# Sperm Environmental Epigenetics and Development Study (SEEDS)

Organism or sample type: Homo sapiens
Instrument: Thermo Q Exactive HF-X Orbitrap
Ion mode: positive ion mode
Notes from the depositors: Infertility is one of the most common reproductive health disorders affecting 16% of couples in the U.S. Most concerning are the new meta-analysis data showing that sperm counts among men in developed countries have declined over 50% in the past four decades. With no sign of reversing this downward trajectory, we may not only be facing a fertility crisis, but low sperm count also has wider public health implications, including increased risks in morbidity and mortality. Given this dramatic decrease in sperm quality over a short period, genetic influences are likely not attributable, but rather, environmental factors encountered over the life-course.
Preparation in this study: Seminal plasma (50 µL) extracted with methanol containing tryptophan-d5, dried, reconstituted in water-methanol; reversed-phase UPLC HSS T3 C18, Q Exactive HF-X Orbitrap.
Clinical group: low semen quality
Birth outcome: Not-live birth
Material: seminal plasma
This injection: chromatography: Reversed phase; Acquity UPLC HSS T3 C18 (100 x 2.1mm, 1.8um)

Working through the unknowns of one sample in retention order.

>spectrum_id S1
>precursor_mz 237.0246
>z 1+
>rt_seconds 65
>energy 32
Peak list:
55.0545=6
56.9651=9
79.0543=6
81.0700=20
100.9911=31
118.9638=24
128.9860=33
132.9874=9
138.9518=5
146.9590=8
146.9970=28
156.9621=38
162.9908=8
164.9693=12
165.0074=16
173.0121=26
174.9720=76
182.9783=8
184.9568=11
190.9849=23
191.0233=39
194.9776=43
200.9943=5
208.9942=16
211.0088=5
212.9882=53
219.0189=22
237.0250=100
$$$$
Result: Neutral losses: C3H6 to 194.9776. The spectrum may be mixed.

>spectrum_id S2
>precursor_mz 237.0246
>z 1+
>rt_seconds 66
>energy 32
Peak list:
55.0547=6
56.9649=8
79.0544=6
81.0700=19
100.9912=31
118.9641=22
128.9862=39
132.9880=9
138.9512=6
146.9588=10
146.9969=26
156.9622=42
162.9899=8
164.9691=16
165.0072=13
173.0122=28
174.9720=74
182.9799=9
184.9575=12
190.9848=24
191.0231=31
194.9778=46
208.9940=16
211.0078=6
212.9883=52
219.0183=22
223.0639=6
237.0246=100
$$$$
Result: Neutral losses: C3H6 to 194.9778. The spectrum may be mixed.

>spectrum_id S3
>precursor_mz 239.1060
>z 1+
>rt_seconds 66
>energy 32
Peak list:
70.0654=1 C4H8N+
81.0700=1 C6H9+
84.0809=4 C5H10N+
88.0756=4 C4H10NO+
98.0965=1 C6H12N+
112.0990=2
120.9591=6 C2HO4S+
128.0947=1
131.1181=13 C6H15N2O+
138.9697=1
143.1189=1 C7H15N2O+
146.9756=1
148.9545=2
152.0371=2 C4H10NO3S+
158.9594=1
164.9828=2
166.9644=3
176.9698=4
184.9742=1
192.0575=1
192.9804=4
196.9760=2
210.9908=3
214.9857=3
220.9720=2
221.0935=1
225.0494=1
239.1067=100 C8H19N2O4S+ (precursor)
$$$$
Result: [M+H]+ of C8H18N2O4S; probably 4-(2-Hydroxyethyl)-1-piperazineethanesulfonic acid, O=S(=O)(O)CCN1CCN(CCO)CC1 or a near isomer. Estimated probability 0.72.
Candidates for C8H18N2O4S [M+H]+, with the chance of each: 33% 4-(2-Hydroxyethyl)-1-piperazineethanesulfonic acid, O=S(=O)(O)CCN1CCN(CCO)CC1; 67% none of these

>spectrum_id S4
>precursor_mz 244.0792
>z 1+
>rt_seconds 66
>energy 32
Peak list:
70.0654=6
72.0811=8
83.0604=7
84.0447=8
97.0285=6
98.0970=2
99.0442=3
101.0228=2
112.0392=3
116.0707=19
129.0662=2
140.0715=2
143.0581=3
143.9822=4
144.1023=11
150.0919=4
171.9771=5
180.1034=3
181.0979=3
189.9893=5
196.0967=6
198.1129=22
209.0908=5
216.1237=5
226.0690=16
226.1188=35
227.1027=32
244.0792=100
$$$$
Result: C8H15NNaO6+; most likely C8H15NO6 as [M+Na]+. No structure assigned.

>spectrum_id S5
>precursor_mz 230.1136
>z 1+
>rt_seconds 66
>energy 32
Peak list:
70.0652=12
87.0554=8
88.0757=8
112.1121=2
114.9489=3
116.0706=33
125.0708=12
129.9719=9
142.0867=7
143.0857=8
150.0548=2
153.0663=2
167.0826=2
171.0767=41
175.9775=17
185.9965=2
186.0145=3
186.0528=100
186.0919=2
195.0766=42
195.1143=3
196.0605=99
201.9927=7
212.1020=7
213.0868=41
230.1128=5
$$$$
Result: Tentative composition C9H16N3O4+. This scan alone may not settle the call.

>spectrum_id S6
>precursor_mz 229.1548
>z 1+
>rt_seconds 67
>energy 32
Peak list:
58.0651=1 C3H8N+
60.0811=2 C3H10N+
70.0653=4 C4H8N+
114.0548=1 C5H8NO2+
116.0704=1 C5H10NO2+
124.0758=1 C7H10NO+
130.9811=1
142.0865=13 C7H12NO2+
156.9987=2
163.0170=1
170.0812=1 C8H12NO3+
186.0531=1
210.9888=1
229.1548=100 C11H21N2O3+ (precursor)
$$$$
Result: [M]+ of C11H21N2O3; best candidate, uncertain: Tmap, CC(C(=O)N1CCCC1C(=O)[O-])[N+](C)(C)C. Class: Carboxylic acids and derivatives. Estimated probability 0.69.
Candidates for C11H20N2O3 [M]+, with the chance of each: 69% Tmap, CC(C(=O)N1CCCC1C(=O)[O-])[N+](C)(C)C; 31% none of these

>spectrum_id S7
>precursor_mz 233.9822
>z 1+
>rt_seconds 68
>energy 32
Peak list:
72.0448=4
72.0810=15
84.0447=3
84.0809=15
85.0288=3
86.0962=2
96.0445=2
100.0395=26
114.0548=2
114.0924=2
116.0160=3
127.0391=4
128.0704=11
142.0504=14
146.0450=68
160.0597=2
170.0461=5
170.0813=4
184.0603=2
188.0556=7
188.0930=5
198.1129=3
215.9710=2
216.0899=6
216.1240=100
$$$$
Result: Reads as inorganic or metal-containing ion. This scan alone may not settle the call. Estimated probability 0.78.

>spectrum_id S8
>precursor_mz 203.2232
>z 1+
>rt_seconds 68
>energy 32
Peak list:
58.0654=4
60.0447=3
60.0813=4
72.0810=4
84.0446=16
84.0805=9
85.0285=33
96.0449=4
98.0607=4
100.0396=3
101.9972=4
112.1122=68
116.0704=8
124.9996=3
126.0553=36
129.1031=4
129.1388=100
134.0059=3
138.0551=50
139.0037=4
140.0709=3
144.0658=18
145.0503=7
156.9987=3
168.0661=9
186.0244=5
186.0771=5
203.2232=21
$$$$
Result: Ion formula C10H27N4+; adduct and structure open. This scan alone may not settle the call. Some main peaks are unassigned, so the spectrum may be mixed.

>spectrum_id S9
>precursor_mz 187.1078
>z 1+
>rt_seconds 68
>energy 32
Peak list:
70.0653=8 C4H8N+
72.0812=2
116.0707=100 C5H10NO2+
142.0857=2
187.1080=17 C8H15N2O3+ (precursor)
$$$$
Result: [M+H]+ of C8H14N2O3; probably Alanyl-proline, CC(N)C(=O)N1CCCC1C(=O)O or a near isomer. Class: Carboxylic acids and derivatives. Estimated probability 0.74.
Candidates for C8H14N2O3 [M+H]+, with the chance of each: 74% Alanyl-proline, CC(N)C(=O)N1CCCC1C(=O)O; 26% none of these

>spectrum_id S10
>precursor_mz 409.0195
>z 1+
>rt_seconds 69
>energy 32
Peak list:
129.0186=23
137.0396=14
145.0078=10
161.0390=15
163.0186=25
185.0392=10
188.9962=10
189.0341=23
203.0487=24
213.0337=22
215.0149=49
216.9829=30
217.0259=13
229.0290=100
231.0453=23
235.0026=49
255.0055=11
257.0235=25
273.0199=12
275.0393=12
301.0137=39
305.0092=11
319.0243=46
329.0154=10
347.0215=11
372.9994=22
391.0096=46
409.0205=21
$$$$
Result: Reads as metal adduct ion. Estimated probability 0.76.

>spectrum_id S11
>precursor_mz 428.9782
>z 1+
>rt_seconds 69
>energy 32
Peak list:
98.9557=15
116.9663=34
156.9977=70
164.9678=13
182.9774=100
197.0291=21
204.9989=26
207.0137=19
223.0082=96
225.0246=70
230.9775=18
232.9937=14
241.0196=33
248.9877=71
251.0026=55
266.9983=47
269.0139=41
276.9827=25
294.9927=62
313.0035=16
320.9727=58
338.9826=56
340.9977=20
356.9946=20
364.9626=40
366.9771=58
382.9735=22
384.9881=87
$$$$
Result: Neutral losses: CO2 to 384.9881, CH2O2 to 382.9735, CH2O2 + H2O to 364.9626.

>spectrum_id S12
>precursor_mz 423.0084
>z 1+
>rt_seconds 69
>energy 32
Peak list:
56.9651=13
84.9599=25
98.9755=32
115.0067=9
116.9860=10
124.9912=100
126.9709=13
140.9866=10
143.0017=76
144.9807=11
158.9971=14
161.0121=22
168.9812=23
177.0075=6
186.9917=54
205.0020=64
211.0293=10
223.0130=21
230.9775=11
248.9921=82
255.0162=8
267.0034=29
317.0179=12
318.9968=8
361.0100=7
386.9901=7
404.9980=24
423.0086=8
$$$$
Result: Probably not a sample metabolite as such: calcium adduct ion, CaC13H14NO11Na+. Estimated probability 0.69.

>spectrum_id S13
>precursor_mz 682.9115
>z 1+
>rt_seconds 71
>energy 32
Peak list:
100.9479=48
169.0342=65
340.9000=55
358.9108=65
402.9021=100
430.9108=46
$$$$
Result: Reads as inorganic or metal-containing ion. Estimated probability 0.65.

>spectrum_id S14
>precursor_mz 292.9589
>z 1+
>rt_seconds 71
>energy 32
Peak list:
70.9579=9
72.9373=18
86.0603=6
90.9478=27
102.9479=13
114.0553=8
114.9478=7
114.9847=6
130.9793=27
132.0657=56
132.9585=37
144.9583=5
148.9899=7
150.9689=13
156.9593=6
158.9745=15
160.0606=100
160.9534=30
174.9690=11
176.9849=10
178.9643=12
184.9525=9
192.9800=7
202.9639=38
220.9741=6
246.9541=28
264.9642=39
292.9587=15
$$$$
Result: Reads as inorganic or metal-containing ion. Estimated probability 0.80.

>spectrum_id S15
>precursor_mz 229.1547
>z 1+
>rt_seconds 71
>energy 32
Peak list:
58.0655=1 C3H8N+
60.0810=2 C3H10N+
70.0653=4 C4H8N+
72.0813=1 C4H10N+
86.0966=1 C5H12N+
114.0551=1 C5H8NO2+
116.0704=1 C5H10NO2+
124.0766=2 C7H10NO+
142.0865=13 C7H12NO2+
158.9742=1
161.0401=1
163.0186=2
169.0355=1
170.0818=1 C8H12NO3+
192.9810=1
210.9911=1
229.1550=100 C11H21N2O3+ (precursor)
$$$$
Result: [M]+ of C11H21N2O3; best candidate, uncertain: Tmap, CC(C(=O)N1CCCC1C(=O)[O-])[N+](C)(C)C. Class: Carboxylic acids and derivatives. Estimated probability 0.68.
Candidates for C11H20N2O3 [M]+, with the chance of each: 68% Tmap, CC(C(=O)N1CCCC1C(=O)[O-])[N+](C)(C)C; 32% none of these

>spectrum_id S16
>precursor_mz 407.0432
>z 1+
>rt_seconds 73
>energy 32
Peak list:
84.0446=3
148.0616=3
195.0502=2
215.0164=100 C6H8NaO7+
259.0940=2
$$$$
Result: C12H16NaO14+; most likely C6H8O7 as [2M+Na]+. No structure assigned. Another ion of the same compound would help confirm this. Estimated probability 0.71.

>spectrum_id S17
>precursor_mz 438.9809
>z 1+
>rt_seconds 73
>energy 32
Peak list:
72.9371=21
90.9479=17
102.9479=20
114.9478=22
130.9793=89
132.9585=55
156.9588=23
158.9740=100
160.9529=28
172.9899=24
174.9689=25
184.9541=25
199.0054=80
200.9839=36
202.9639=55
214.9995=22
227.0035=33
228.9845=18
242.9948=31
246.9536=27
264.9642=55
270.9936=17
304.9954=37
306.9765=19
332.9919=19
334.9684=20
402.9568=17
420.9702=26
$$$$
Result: Reads as inorganic or metal-containing ion. Estimated probability 0.80.

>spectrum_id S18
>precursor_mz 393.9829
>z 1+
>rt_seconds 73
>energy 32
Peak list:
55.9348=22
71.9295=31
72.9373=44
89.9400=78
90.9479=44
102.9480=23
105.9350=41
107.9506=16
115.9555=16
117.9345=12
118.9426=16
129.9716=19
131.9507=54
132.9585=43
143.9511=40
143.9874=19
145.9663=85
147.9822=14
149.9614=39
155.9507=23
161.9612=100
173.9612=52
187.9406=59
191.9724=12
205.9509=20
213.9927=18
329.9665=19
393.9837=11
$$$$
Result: Reads as inorganic or metal-containing ion. Estimated probability 0.80.

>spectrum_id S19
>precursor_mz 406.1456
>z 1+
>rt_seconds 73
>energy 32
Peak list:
84.0444=43 C4H6NO+
102.0551=33 C4H8NO2+
130.0500=38 C5H8NO3+
148.0606=37 C5H10NO4+
148.0871=2
168.0656=5 C8H10NO3+
195.0806=4 C14H11O+
196.0602=2
213.0895=4
214.0712=6 C9H12NO5+
215.0163=100
215.0527=2
241.0822=24 C10H13N2O5+
259.0286=2
259.0925=58 C10H15N2O6+
260.0748=3
277.1028=22 C10H17N2O7+
406.1446=13 C15H24N3O10+ (precursor)
$$$$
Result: Ion formula C15H24N3O10+; adduct and structure open. Estimated probability 0.99.
